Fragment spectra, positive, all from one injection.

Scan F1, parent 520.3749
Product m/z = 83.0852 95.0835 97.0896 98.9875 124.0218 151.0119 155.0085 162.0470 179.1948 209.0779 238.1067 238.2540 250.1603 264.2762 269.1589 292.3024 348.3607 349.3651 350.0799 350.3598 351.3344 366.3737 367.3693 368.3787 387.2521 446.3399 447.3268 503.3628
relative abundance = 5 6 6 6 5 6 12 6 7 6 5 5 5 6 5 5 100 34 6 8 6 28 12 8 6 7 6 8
label = [C6H11+] - - - - - - - - - - [C16H32N+] [C18H20N+] - - - [C24H46N+] - - - - [C24H48NO+] - - - [C24H49NO4P+ (C3H6O2 lost)] - -
Likely the lipid LPE O-22:2 (C27H54NO6P, [M+H]+). Confidence 0.74. Elutes at 8.4 min.

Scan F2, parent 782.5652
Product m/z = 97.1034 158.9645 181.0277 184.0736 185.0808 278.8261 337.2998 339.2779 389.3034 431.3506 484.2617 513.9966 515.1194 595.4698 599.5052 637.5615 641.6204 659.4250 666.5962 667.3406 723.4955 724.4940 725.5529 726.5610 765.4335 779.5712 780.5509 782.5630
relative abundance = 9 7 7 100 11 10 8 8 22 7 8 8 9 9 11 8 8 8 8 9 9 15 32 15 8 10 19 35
label = - - - - [C9H13O4+] - - - - - - - - - [C39H67O4+] - - - - - [C39H73NaO8P+ (C3H9N lost)] - [C42H78O7P+ (H4NNaO lost)] - - - - [C42H82NNaO8P+ (precursor)]
Ion formula probably C42H82NNaO8P+. Class: Glycerophospholipids. Confidence 0.66. Elutes at 8.7 min.

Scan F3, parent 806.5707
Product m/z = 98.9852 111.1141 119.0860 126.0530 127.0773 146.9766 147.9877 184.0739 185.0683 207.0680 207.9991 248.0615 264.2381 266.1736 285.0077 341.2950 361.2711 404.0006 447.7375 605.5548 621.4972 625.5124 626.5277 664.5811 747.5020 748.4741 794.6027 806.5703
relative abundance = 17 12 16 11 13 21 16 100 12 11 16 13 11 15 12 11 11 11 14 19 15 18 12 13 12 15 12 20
label = [H4O4P+] - [C9H11+] - - - - - [C8H11NO4+•] [C14H9NO+•] [C5H7NO6P+] - - [C15H24NO3+] - - [C23H37O3+] - - - [C38H70O4P+] - - - - - - [C46H81NO8P+ (precursor)]
Likely the lipid PC 38:6 (C46H80NO8P, [M+H]+). Confidence 0.74. Elutes at 8.7 min.

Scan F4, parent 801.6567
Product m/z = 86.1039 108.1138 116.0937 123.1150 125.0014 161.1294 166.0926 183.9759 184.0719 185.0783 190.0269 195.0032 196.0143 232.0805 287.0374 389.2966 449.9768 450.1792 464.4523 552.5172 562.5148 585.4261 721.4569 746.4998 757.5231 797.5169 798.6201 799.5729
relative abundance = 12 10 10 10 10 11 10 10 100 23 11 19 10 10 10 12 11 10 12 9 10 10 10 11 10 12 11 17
Ion formula probably C46H91NO7P+. The selected precursor is its M+1 isotope peak. Elutes at 8.8 min.

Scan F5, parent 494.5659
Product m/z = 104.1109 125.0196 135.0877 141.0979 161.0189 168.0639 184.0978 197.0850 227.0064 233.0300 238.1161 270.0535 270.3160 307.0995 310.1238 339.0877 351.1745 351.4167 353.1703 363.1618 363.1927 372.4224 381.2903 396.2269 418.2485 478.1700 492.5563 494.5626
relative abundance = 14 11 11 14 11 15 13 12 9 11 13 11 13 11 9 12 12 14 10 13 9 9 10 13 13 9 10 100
Ion formula probably C34H72N+. A better scan would help confirm this. Much of the strong signal is not assigned to this ion. Elutes at 9.0 min.

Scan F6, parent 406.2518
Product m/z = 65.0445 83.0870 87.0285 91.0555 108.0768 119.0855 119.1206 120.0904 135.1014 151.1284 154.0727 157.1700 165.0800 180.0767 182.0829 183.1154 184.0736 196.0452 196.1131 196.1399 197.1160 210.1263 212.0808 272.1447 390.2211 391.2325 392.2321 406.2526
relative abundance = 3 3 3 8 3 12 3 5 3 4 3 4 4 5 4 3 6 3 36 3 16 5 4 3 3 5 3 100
Ion formula probably C30H32N+. A better scan would help confirm this. Elutes at 9.1 min.

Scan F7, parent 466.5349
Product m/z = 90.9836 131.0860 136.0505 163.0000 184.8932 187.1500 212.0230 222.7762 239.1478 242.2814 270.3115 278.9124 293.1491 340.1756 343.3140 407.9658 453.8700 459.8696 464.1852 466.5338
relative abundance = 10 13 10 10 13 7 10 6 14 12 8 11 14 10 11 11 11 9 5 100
Ion formula probably C32H68N+. A better scan would help confirm this. Much of the strong signal is not assigned to this ion. Elutes at 9.2 min.

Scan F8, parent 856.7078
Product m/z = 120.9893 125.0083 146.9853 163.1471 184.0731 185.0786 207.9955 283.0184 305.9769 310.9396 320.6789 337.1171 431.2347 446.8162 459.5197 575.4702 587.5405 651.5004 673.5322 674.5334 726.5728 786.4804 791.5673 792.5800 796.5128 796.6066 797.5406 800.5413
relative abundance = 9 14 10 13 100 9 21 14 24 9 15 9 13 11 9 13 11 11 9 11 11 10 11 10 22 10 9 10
Ion formula probably C50H99NO7P+. A better scan would help confirm this. Elutes at 9.4 min.

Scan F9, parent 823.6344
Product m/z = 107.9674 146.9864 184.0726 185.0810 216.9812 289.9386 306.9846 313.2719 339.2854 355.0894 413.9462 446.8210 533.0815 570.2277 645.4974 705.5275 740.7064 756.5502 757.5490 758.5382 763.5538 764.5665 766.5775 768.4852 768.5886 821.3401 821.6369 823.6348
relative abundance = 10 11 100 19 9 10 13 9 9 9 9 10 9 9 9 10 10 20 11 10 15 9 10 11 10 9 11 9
Tentatively the lipid PC O-40:5 (C48H88NO7P, [M+H]+). The selected precursor is its M+1 isotope peak. Confidence 0.56. Elutes at 9.5 min.

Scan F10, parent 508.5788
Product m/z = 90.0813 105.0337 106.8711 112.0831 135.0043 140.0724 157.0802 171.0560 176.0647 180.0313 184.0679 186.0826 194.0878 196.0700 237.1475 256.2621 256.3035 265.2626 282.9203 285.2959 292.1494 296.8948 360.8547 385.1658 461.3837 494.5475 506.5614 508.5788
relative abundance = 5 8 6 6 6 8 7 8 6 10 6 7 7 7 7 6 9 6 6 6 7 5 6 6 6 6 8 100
Ion formula probably C35H74N+. A better scan would help confirm this. Elutes at 9.5 min.

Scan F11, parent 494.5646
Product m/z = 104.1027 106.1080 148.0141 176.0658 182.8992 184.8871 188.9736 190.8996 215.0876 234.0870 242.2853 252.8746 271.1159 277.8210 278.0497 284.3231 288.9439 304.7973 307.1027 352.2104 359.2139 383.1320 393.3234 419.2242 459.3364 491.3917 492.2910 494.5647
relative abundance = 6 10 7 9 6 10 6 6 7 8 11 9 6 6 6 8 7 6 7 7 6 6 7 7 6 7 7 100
Ion formula probably C34H72N+. Elutes at 9.5 min.

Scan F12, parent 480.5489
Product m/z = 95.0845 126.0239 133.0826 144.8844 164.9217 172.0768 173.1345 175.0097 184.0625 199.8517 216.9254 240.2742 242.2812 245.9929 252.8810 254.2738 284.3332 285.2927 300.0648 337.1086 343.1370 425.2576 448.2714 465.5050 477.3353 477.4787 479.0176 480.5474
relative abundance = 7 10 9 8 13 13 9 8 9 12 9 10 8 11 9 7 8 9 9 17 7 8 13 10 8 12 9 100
Ion formula probably C33H70N+. A better scan would help confirm this. Elutes at 9.6 min.

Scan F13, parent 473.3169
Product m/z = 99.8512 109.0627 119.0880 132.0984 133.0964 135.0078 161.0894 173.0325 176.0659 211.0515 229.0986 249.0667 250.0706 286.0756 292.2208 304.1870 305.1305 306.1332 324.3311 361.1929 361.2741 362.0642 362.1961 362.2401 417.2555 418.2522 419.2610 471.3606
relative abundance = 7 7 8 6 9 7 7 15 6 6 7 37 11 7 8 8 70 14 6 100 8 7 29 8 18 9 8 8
label = - - - - - - - - - [C10H12O3P+] [C11H18O3P+] [C13H14O3P+] - - - - [C17H22O3P+] - - [C21H30O3P+] - - - - [C25H38O3P+ (C4H8 lost)] - - -
Likely formula C29H45O3P ([M+H]+, ion C29H46O3P+). Class: Benzene and substituted derivatives. Confidence 0.89. Elutes at 9.7 min.
Ranked candidates for C29H45O3P [M+H]+: CC(C)(C)c1ccc(OP(C)(=O)Oc2ccc(C(C)(C)C)cc2C(C)(C)C)c(C(C)(C)C)c1, p=0.25; bis(2,4-ditert-butylphenyl) methyl phosphite, COP(Oc1ccc(C(C)(C)C)cc1C(C)(C)C)Oc1ccc(C(C)(C)C)cc1C(C)(C)C, p=0.14; Cc1cc(C(C)(C)C)c(OP(O)Oc2ccc(C(C)(C)C)cc2C(C)(C)C)c(C(C)(C)C)c1, p=0.11; none of these, p=0.50

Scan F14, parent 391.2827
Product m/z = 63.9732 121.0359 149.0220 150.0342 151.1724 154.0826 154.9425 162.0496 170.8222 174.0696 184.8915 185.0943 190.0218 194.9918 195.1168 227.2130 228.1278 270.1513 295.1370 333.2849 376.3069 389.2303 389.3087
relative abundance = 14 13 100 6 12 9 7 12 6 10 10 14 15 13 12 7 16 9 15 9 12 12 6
Ion formula probably C24H39O4+. Much of the strong signal is not assigned to this ion. Elutes at 9.8 min.

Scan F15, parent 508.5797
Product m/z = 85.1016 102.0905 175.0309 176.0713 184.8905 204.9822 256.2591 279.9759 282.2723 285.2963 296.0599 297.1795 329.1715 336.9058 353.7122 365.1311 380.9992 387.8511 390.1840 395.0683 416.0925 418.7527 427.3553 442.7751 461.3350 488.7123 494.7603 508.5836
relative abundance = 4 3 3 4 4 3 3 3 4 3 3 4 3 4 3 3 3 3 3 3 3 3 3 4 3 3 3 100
Ion formula probably C35H74N+. A better scan would help confirm this. Elutes at 10.0 min.

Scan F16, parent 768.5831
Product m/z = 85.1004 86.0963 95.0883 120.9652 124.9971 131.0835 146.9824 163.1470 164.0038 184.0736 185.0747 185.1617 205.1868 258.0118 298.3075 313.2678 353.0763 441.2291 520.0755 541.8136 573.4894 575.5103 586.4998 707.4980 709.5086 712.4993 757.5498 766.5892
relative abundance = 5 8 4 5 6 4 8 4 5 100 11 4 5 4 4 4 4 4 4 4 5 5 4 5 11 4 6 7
label = [C6H13+] [C5H12N+] - - - - - [C12H19+] - - - - - - - - - - - - [C37H65O4+] - - - - - - -
Tentatively the lipid PC O-36:4 (C44H82NO7P, [M+H]+). A better scan would help confirm this. Confidence 0.66. Elutes at 10.0 min.

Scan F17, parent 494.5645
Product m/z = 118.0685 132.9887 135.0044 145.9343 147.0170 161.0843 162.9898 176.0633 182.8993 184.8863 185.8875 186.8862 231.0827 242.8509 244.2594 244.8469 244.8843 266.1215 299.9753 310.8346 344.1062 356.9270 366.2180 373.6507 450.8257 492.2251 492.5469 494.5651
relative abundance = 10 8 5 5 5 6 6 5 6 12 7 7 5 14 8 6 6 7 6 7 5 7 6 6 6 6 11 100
Ion formula probably C34H72N+. A better scan would help confirm this. Elutes at 10.1 min.

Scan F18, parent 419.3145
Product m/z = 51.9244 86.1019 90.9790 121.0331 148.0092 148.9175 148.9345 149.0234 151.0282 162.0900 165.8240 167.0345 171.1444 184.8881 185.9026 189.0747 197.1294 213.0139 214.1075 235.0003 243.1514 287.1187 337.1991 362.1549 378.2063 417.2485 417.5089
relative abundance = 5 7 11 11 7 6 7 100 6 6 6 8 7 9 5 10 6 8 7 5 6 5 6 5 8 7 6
label = - - - - - - - [C8H5O3+] - - - [C8H7O4+] - - - - - - - - - - - - - - -
Ion formula probably C26H43O4+. Class: Benzene and substituted derivatives. Confidence 0.80. Elutes at 10.2 min.

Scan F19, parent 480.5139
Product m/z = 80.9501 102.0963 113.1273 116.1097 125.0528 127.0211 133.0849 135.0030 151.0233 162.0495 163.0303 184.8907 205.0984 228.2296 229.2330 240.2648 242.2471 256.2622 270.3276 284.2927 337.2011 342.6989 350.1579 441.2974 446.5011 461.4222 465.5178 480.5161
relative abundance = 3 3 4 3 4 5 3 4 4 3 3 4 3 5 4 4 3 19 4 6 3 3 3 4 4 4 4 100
Ion formula probably C32H66NO+. Elutes at 10.2 min.

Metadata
Species: Homo sapiens
MS platform: maXis
Method: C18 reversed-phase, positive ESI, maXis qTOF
Material: sputum
Title: Cross Sectional CF Sputum Samples
